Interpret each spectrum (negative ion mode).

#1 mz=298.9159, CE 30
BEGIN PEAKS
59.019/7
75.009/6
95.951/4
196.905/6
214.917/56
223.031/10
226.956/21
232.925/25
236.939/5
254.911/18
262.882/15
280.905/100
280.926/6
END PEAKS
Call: Losses from the precursor: H2O to 280.905. By mass alone: 75.009 C2H3O3-. Formula: undetermined. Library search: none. RT 591 s.

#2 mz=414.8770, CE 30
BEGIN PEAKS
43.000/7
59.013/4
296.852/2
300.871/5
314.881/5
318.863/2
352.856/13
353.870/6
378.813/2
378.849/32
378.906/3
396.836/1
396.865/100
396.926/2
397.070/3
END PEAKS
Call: Reads as inorganic or metal-containing ion. RT 587 s.

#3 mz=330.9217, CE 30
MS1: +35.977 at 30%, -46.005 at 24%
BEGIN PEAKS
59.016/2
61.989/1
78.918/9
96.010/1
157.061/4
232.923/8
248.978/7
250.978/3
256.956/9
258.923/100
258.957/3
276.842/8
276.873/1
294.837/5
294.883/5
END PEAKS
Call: Reads as inorganic or metal-containing ion. This scan alone may not settle the call. RT 587 s.

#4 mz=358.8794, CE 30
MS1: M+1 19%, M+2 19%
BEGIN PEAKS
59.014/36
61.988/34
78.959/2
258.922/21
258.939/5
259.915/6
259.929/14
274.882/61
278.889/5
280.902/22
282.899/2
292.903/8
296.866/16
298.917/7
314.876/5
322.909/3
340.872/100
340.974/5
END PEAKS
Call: Reads as inorganic or metal-containing ion. RT 594 s.

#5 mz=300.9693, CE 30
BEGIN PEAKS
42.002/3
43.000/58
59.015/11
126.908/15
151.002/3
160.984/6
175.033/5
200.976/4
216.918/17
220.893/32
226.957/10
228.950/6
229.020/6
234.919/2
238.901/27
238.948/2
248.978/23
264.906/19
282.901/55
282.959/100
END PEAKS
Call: Reads as inorganic or metal-containing ion. RT 594 s.

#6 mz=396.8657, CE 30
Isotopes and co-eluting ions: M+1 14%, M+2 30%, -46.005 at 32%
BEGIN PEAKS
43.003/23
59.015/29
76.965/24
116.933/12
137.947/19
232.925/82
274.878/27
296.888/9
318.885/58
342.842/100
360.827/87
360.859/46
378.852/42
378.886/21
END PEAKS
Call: Reads as inorganic or metal-containing ion. RT 585 s.

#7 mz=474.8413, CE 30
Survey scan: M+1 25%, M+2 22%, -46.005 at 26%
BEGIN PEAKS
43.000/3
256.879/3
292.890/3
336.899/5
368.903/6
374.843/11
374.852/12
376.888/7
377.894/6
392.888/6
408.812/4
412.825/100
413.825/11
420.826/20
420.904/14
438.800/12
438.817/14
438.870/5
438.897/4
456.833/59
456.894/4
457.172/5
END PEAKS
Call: Reads as inorganic or metal-containing ion. RT 586 s.

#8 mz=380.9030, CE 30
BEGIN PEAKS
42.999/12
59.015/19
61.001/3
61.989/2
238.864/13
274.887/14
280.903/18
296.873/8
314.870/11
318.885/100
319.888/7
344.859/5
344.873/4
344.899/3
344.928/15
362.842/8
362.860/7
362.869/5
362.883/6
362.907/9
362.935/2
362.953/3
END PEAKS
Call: Reads as inorganic or metal-containing ion. This scan alone may not settle the call. RT 592 s.

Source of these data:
Mass spectrometer: ABI Sciex 6600 TripleTOF
Sample metadata: method: HILIC, negative mode; run type: pooled QC; sample source: holobiont; chromatography: HILIC; ACQUITY UPLC BEH Amide (100 x 2.1mm,1.7um); material: Holobiont
Title: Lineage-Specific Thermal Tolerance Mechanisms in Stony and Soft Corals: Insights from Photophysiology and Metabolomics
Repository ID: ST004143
